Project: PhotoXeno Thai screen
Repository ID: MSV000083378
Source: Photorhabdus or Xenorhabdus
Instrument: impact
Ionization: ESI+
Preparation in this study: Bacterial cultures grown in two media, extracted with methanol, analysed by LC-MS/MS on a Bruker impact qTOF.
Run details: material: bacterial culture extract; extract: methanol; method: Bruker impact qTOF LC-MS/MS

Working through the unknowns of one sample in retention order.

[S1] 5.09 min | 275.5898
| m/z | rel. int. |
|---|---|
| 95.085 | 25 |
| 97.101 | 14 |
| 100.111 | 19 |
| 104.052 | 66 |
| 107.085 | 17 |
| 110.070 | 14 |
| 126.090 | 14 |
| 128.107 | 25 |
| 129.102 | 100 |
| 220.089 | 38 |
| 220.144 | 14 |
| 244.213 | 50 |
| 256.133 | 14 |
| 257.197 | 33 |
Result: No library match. Formula: undetermined.

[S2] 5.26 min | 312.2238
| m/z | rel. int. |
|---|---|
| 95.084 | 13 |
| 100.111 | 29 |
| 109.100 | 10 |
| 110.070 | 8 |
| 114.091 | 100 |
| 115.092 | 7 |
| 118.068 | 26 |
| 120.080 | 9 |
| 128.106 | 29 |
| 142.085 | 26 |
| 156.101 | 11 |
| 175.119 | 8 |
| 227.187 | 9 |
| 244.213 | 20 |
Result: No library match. Formula: undetermined. Small ions: 100.111 C6H14N+.

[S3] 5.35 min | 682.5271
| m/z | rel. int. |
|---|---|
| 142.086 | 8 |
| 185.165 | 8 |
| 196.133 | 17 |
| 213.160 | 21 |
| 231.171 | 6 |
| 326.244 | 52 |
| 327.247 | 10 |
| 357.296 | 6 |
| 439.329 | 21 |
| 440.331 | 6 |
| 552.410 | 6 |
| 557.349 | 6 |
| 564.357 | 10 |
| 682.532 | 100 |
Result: C34H68N9O5+; most likely C34H67N9O5 as [M+H]+. No structure assigned. This scan alone may not settle the call.
Peaks:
- m/z 682.532 precursor
- m/z 552.410 C29H54N5O5+
- m/z 213.160 C11H21N2O2+
- m/z 196.133 C11H18NO2+
- m/z 185.165 C10H21N2O+
- m/z 142.086 C7H12NO2+

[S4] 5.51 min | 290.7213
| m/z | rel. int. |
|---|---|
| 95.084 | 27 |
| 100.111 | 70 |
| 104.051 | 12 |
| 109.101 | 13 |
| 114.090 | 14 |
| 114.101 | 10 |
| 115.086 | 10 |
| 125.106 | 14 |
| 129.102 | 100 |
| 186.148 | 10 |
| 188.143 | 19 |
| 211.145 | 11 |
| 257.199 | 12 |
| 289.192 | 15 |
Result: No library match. Formula: undetermined.

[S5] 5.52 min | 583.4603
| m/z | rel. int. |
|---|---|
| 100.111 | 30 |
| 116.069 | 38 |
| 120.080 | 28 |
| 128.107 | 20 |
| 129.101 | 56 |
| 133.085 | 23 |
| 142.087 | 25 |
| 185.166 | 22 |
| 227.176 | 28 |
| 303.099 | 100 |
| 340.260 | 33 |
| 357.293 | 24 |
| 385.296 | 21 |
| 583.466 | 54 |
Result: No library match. Formula: undetermined. Small ions: 142.087 C7H12NO2+, 116.069 C5H10NO2+, 100.111 C6H14N+.

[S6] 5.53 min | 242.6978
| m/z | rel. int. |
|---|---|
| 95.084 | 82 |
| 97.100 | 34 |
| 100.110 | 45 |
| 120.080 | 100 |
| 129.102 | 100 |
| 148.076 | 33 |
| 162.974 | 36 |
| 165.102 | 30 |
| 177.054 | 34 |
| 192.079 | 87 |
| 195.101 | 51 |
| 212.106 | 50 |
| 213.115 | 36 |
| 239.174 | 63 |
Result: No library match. Formula: undetermined.

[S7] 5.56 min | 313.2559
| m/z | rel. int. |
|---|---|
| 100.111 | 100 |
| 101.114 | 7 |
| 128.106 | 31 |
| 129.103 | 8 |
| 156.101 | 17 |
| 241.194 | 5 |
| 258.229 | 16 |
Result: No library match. Formula candidates: C16H33N4O2+ 0.13. Small ions: 100.111 C6H14N+.

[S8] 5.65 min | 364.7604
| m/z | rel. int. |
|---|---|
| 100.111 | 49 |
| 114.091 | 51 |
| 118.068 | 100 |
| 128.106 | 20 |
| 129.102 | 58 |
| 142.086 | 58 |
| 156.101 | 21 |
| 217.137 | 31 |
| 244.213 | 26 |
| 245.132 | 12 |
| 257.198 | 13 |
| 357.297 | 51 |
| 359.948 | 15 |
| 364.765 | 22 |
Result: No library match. Formula: undetermined. Small ions: 100.111 C6H14N+.

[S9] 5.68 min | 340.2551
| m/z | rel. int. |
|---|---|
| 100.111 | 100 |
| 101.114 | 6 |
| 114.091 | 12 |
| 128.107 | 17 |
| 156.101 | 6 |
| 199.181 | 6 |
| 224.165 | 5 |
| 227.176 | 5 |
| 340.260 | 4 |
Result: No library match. Formula candidates: C18H34N3O3+ 0.11. Small ions: 100.111 C6H14N+.

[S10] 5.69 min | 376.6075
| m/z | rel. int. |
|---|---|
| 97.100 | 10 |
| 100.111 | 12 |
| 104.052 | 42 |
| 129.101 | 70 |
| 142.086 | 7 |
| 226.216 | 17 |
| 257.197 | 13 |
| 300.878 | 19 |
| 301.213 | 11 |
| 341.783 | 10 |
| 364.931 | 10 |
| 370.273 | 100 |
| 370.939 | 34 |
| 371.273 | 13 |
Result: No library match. Formula: undetermined. Small ions: 100.111 C6H14N+, 97.100 C7H13+.

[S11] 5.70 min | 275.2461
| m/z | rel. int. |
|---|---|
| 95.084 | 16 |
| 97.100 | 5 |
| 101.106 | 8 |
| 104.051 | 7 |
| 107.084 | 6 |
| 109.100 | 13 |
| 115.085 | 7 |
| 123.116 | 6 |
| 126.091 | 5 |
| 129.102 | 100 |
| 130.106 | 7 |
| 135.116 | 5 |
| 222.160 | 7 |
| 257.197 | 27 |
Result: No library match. Formula: undetermined. Small ions: 115.085 C5H11N2O+, 101.106 C5H13N2+.

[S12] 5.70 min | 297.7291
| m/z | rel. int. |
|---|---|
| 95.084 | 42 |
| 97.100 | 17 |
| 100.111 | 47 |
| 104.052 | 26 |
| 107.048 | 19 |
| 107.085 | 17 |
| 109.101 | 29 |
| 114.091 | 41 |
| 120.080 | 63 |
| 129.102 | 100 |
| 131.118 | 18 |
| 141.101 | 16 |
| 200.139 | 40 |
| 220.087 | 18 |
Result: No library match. Formula: undetermined. Small ions: 97.100 C7H13+.

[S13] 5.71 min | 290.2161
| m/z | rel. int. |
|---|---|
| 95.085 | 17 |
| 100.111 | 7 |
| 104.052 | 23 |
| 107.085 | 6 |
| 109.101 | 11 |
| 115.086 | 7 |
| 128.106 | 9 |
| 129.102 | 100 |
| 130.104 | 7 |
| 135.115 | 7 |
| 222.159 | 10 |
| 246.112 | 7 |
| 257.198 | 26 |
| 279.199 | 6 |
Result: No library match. Formula: undetermined. Small ions: 115.086 C5H11N2O+, 100.111 C6H14N+.

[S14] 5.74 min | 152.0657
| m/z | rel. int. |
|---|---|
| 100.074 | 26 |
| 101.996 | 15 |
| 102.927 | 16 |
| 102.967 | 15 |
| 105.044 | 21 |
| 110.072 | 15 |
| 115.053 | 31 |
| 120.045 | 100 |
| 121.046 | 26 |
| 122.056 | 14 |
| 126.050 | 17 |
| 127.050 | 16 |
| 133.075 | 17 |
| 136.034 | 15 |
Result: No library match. Formula: undetermined. Neutral losses: CH2O to 122.056.

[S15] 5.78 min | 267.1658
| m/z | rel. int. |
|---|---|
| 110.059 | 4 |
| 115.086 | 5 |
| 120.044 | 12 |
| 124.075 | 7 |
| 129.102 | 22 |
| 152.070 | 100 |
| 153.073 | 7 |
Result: Ion formula probably C12H24N2NaO3+. Some main peaks are unassigned, so the spectrum may be mixed.

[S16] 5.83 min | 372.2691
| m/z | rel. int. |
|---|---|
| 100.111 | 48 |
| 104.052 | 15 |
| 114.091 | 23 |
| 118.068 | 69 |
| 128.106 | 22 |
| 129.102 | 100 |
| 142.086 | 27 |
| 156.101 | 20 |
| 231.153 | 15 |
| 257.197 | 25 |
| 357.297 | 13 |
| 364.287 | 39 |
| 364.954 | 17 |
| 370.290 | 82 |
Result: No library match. Formula: undetermined. Small ions: 100.111 C6H14N+.

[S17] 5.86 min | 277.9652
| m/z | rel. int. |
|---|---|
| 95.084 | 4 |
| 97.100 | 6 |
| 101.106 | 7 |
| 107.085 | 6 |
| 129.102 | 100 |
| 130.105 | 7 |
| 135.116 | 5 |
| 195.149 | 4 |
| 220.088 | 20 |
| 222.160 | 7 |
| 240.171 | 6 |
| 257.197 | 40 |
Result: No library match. Formula: undetermined.

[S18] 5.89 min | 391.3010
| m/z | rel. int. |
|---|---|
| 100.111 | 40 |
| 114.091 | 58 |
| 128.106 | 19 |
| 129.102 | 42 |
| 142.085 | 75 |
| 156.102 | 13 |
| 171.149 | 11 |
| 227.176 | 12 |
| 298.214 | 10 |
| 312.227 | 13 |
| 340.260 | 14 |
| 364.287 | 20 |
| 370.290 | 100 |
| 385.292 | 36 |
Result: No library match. Formula: undetermined. Neutral losses: HCN to 364.287. Small ions: 100.111 C6H14N+.

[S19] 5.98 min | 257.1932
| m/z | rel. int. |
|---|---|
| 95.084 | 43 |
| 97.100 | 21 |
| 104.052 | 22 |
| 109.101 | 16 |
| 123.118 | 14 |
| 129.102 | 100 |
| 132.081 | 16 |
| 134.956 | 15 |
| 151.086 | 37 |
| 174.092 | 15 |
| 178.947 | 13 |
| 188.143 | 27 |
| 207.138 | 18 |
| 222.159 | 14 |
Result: Possibly a dimer of the ion at 129.102. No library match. Formula: undetermined. Small ions: 123.118 C9H15+, 109.101 C8H13+, 97.100 C7H13+.

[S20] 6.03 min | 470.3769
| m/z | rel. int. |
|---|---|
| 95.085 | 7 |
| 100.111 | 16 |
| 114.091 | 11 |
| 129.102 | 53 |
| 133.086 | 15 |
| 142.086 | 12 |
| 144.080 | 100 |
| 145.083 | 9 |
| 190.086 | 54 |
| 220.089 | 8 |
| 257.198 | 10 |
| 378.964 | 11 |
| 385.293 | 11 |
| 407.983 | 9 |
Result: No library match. Formula: undetermined. Small ions: 144.080 C10H10N+, 100.111 C6H14N+.

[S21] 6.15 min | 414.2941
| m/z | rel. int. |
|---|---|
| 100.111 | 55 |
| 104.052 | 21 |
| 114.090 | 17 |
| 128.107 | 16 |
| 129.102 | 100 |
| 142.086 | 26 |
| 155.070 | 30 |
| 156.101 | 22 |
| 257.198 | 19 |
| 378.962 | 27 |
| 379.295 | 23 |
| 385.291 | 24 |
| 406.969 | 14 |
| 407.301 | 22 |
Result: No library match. Formula: undetermined. Small ions: 100.111 C6H14N+.

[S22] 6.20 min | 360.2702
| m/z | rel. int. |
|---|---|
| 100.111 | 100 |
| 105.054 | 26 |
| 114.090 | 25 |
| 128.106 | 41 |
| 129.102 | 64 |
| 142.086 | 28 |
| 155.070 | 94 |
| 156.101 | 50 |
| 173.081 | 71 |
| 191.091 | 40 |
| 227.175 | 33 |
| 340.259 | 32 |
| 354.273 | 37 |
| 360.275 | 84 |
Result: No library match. Formula candidates: C19H38NO5+ 0.16. Small ions: 105.054 C4H9O3+, 100.111 C6H14N+.

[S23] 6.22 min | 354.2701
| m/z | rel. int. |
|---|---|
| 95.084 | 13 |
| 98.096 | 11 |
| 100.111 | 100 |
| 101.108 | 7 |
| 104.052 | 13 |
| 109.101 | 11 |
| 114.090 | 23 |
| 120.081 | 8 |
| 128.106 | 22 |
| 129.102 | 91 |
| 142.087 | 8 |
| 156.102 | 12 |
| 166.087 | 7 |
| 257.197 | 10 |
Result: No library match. Formula: undetermined. Small ions: 101.108 C5H13N2+, 100.111 C6H14N+, 98.096 C6H12N+.

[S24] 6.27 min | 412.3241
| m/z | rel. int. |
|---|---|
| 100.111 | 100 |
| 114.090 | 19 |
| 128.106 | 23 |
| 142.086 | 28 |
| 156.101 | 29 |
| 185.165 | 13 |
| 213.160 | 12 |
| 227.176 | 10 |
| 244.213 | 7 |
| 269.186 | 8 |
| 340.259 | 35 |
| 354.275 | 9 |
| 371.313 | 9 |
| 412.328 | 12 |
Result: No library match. Formula: undetermined. Small ions: 100.111 C6H14N+.

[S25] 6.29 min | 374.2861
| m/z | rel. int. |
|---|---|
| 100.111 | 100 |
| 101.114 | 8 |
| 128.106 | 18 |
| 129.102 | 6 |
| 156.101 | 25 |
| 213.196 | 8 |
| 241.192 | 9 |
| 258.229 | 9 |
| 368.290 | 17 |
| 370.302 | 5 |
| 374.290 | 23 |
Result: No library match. Formula candidates: C20H40NO5+ 0.39. Small ions: 100.111 C6H14N+.

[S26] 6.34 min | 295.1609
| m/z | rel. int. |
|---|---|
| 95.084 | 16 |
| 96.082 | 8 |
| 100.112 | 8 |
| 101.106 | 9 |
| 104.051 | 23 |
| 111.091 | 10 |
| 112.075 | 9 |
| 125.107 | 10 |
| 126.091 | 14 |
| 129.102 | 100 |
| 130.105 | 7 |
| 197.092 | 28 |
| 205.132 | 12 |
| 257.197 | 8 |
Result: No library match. Formula candidates: C15H23N2O4+ 0.10. Small ions: 101.106 C5H13N2+, 100.112 C6H14N+, 96.082 C6H10N+.

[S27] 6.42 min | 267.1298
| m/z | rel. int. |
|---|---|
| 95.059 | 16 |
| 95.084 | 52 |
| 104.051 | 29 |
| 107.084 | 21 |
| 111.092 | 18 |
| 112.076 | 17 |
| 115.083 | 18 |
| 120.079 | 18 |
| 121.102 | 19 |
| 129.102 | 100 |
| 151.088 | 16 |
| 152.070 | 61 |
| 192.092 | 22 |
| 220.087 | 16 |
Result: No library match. Formula: undetermined. Small ions: 111.092 C6H11N2+.

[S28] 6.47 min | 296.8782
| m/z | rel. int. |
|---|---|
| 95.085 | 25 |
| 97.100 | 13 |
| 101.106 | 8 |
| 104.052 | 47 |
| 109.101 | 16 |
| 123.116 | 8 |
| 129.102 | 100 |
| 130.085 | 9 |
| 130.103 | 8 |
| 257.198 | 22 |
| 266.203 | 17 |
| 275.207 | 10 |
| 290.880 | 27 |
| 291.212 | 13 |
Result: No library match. Formula: undetermined.

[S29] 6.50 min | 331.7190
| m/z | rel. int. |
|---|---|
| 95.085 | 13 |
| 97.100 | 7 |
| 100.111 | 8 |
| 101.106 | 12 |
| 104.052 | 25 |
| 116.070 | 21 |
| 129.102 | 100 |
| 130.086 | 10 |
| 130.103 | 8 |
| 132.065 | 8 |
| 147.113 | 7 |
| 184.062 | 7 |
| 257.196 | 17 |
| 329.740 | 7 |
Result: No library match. Formula: undetermined. Small ions: 116.070 C5H10NO2+, 101.106 C5H13N2+, 100.111 C6H14N+, 97.100 C7H13+.
